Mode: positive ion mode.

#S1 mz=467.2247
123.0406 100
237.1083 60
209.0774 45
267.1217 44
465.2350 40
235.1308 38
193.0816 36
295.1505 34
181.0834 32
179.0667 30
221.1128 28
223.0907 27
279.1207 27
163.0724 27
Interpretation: Tentative formulas, best first: C22H36NaO9+, score 0.11. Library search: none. Retention 755 s.

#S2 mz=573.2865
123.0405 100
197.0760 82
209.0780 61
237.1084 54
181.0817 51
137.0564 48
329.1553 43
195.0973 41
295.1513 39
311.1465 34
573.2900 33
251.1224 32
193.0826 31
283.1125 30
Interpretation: Tentative formulas, best first: C26H46NaO12+, score 0.10. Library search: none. Retention 783 s.

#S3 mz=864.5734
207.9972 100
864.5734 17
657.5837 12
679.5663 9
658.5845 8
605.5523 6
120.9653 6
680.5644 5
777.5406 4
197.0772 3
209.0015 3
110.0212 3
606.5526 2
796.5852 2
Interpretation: Tentatively the lipid PS 40:3 (C46H84NO10P, [M+Na]+). Retention 789 s.

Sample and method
Source given for the study: food metagenome
Acquired on: maXis
Study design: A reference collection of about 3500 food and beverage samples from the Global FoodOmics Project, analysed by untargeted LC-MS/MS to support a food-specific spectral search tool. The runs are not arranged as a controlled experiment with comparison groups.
Extract: ethanol
Method: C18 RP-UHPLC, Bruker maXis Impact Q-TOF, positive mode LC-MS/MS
Material: food and beverage
Project: Global Foodomics dataset 3500
